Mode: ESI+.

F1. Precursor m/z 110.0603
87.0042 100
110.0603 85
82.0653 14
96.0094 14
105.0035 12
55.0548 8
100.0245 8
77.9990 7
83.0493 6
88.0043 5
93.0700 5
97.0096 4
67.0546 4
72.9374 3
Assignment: Best ion formula, uncertain: C6H8NO+. May be an in-source fragment. Some main peaks are unassigned, so the spectrum may be mixed. RT 0.7 min.

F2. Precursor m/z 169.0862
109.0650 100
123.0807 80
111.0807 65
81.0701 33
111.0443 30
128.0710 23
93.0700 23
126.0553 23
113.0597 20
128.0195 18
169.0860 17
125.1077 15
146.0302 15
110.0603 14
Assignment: Likely formula C9H12O3 ([M+H]+, ion C9H13O3+). (p = 0.84). RT 0.8 min.
Fragment ions: 81.0701 = C6H9+; 93.0700 = C7H9+; 109.0650 = C7H9O+; 111.0443 = C6H7O2+; 111.0807 = C7H11O+; 113.0597 = C6H9O2+; 169.0860 = C9H13O3+ precursor

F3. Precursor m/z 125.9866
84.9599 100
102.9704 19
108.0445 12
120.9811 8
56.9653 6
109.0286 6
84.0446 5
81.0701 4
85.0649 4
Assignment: Probably not a sample metabolite as such: calcium adduct ion, CaC3H4NO2+. (p = 0.65). RT 0.8 min.

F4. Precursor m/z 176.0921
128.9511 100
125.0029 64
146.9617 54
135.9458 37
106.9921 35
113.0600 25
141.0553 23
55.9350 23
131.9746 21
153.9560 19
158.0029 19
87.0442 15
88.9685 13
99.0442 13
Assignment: Likely formula C7H10O4 ([M+NH4]+, ion C7H14NO4+). Some main peaks are unassigned, so the spectrum may be mixed. RT 0.8 min.

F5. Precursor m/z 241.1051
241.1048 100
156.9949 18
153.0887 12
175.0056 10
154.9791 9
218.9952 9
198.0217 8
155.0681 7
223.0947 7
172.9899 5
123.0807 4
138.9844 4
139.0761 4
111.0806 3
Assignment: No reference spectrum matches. Formula: undetermined. Neutral losses: H2O to 223.0947. By mass alone: 111.0806 C7H11O+. RT 0.8 min.

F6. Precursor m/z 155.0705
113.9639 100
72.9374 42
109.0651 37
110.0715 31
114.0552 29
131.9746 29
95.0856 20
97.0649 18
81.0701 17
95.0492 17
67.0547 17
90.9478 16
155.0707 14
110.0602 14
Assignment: Best ion formula, uncertain: C8H11O3+. RT 0.8 min.

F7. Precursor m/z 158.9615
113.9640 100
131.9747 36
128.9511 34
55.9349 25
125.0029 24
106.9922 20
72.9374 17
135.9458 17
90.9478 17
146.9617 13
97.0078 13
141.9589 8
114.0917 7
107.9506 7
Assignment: Likely inorganic or metal-containing ion. (p = 0.80). RT 0.9 min.

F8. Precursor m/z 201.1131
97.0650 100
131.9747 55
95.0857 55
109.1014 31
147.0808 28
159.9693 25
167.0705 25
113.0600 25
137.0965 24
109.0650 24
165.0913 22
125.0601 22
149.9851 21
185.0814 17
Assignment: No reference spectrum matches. Formula: undetermined. Neutral losses: 2 H2O to 165.0913, 3 H2O to 147.0808, CH2O2 + H2O to 137.0965. By mass alone: 137.0965 C9H13O+, 125.0601 C7H9O2+, 113.0600 C6H9O2+, 109.1014 C8H13+, 109.0650 C7H9O+, 97.0650 C6H9O+, 95.0857 C7H11+. RT 0.9 min.

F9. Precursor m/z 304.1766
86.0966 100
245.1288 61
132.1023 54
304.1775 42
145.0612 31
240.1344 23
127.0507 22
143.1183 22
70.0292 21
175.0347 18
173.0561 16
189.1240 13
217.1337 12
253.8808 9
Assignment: Best ion formula, uncertain: C15H22N5O2+. (p = 0.64). RT 0.9 min.
Chance of each structure for C15H21N5O2 [M+H]+: N=C(N)NCCCC1NC(=O)C(Cc2ccccc2)NC1=O, p=0.41; other, p=0.59
Fragment ions: 70.0292 = C3H4NO+; 86.0966 = C5H12N+; 127.0507 = C5H7N2O2+; 132.1023 = C6H14NO2+; 143.1183 = C7H15N2O+; 217.1337 = C13H17N2O+; 245.1288 = C14H17N2O2+; 304.1775 = C15H22N5O2+ precursor

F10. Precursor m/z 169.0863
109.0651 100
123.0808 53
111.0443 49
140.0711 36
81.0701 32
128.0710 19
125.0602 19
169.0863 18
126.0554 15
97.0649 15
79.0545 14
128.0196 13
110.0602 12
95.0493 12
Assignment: Likely formula C9H12O3 ([M+H]+, ion C9H13O3+). (p = 0.81). RT 0.9 min.
Chance of each structure for C9H12O3 [M+H]+: 3-methyl-2-(3-oxobutyl)-2H-furan-5-one, CC(=O)CCC1OC(=O)C=C1C, p=0.09; 3,5-dimethyl-5-(2-oxopropyl)furan-2-one, CC(=O)CC1(C)C=C(C)C(=O)O1, p=0.05; CC(=O)CCC1=C(C)COC1=O (in silico), p=0.04; other, p=0.82
Fragment ions: 79.0545 = C6H7+; 81.0701 = C6H9+; 95.0493 = C6H7O+; 97.0649 = C6H9O+; 109.0651 = C7H9O+; 111.0443 = C6H7O2+; 125.0602 = C7H9O2+; 169.0863 = C9H13O3+ precursor

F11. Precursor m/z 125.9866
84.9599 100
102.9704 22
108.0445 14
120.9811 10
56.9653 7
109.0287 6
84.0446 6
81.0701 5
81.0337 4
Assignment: Probably not a sample metabolite as such: calcium adduct ion, CaC3H4NO2+. (p = 0.65). RT 1.0 min.

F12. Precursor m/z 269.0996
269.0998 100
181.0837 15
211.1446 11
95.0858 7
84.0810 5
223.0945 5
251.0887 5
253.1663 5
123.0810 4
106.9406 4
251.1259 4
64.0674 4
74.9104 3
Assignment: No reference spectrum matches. Formula: undetermined. Neutral losses: H2O to 251.0887, CH2O2 to 223.0945. By mass alone: 95.0858 C7H11+, 84.0810 C5H10N+. Often a marker: 84.0810 (lysine or pipecolate immonium); isomers are possible. RT 1.0 min.

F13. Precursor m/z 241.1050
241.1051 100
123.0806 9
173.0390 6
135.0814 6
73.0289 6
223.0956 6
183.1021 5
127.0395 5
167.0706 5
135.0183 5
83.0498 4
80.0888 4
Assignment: Likely formula C10H18O5 ([M+Na]+, ion C10H18NaO5+). This ion alone may not settle the call. (p = 0.76). RT 1.0 min.
Fragment ions: 73.0289 = C3H5O2+; 83.0498 = C5H7O+; 127.0395 = C6H7O3+; 135.0814 = C9H11O+; 167.0706 = C9H11O3+; 183.1021 = C10H15O3+; 223.0956 = C10H16NaO4+; 241.1051 = C10H18NaO5+ precursor

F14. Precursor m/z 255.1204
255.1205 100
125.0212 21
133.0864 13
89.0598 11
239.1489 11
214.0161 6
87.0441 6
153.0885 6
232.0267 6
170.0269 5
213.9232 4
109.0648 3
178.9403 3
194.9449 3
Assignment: Best ion formula, uncertain: C11H20NaO5+. A better scan would help confirm this. (p = 0.75). RT 1.0 min.
Fragment ions: 87.0441 = C4H7O2+; 89.0598 = C4H9O2+; 109.0648 = C7H9O+; 125.0212 = C4H6NaO3+; 133.0864 = C6H13O3+; 153.0885 = C7H14NaO2+; 255.1205 = C11H20NaO5+ precursor

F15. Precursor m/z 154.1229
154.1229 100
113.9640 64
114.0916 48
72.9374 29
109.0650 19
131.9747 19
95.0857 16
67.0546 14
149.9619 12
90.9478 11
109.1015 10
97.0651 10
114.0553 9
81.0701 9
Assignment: Ion formula C9H16NO+; adduct and structure open. RT 1.1 min.

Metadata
Organism or sample type: Mus musculus
Instrument: Q Exactive
Study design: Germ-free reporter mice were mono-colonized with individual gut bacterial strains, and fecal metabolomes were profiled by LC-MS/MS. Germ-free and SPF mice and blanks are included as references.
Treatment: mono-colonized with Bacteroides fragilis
Material: feces
Project: Mono-Colonized GF Reporter Mice
Keywords: Germ-free, Mouse
MassIVE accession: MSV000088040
